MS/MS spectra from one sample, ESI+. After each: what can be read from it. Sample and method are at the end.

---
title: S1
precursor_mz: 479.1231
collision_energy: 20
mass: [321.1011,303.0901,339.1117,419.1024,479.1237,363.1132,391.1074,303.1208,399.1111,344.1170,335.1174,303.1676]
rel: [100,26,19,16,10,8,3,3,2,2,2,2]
Losses from the precursor: C2H4O2 to 419.1024, C6H8O6 to 303.0901.

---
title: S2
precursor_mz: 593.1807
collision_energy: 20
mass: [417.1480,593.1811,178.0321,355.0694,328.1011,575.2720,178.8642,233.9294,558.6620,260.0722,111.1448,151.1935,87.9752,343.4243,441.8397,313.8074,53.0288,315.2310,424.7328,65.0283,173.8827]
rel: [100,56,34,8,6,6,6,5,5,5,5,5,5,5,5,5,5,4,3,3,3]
Tentative formulas, best first: C27H33N2O11S+ 0.10. Losses from the precursor: C6H8O6 to 417.1480.

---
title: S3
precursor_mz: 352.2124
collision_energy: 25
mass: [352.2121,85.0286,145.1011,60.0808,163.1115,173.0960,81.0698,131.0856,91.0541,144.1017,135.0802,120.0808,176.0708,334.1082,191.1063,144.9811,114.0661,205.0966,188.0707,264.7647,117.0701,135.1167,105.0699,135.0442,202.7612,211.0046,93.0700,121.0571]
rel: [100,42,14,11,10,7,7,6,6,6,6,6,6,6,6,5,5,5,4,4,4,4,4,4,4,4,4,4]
Ion C19H30NO5+, likely [M+H]+ of C19H29NO5; structure open. (p = 0.83).
Structure candidates for C19H29NO5 [M+H]+, most likely first: CCC=CCC1C(=O)C=CC1CC(=O)OC(CC(=O)[O-])C[N+](C)(C)C (in silico): 0.08; something else: 0.92
Peak assignments: 60.0808 C3H10N+; 81.0698 C6H9+; 85.0286 C4H5O2+; 91.0541 C7H7+; 93.0700 C7H9+; 105.0699 C8H9+; 117.0701 C9H9+; 120.0808 C8H10N+; 131.0856 C10H11+; 135.0442 C8H7O2+; 135.0802 C9H11O+; 135.1167 C10H15+; 144.1017 C7H14NO2+; 145.1011 C11H13+; 163.1115 C11H15O+; 173.0960 C12H13O+; 176.0708 C10H10NO2+; 188.0707 C11H10NO2+; 191.1063 C12H15O2+; 352.2121 precursor

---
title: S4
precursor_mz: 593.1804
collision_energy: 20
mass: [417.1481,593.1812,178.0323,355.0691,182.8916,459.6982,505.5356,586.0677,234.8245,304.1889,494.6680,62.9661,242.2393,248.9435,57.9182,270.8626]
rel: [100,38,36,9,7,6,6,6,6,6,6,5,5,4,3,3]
Tentative formulas, best first: C27H33N2O11S+ 0.27. Losses from the precursor: C6H8O6 to 417.1481.

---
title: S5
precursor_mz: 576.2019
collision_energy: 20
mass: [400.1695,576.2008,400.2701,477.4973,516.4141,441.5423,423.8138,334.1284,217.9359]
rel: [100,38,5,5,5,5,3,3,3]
Tentative formulas, best first: C35H30NO7+ 0.36. Losses from the precursor: C6H8O6 to 400.1695.

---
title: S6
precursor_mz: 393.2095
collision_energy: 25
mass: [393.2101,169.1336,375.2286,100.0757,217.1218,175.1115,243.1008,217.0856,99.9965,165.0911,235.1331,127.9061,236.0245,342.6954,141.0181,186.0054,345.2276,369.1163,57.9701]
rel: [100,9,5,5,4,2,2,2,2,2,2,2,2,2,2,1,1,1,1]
Ion formula C16H34NaO9+; adduct and structure open. This ion alone may not settle the call.

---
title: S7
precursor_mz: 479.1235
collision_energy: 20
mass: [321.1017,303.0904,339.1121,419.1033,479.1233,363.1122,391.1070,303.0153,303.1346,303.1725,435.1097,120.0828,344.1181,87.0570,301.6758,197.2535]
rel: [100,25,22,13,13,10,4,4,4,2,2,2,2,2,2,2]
Losses from the precursor: C2H4O2 to 419.1033, C6H8O6 to 303.0904.

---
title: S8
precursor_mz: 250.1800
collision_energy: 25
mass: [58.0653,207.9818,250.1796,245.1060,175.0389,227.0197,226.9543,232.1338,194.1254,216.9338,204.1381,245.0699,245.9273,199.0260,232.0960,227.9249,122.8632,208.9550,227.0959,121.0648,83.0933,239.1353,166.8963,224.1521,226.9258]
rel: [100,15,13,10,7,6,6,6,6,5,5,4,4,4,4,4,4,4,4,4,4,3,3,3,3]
Ion C15H24NO2+, likely [M+H]+ of C15H23NO2; structure open. (p = 0.79).
Structure candidates for C15H23NO2 [M+H]+, most likely first: N,O-Desmethyltramadol, CN(C)CC1CCCCC1(O)c1cccc(O)c1: 0.42; COc1cccc(C2(O)CCCC2CN(C)C)c1: 0.03; something else: 0.55
Peak assignments: 58.0653 C3H8N+; 204.1381 C13H18NO+ (loss of C2H6O); 250.1796 precursor

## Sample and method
Organism listed for the study: Homo sapiens
Project: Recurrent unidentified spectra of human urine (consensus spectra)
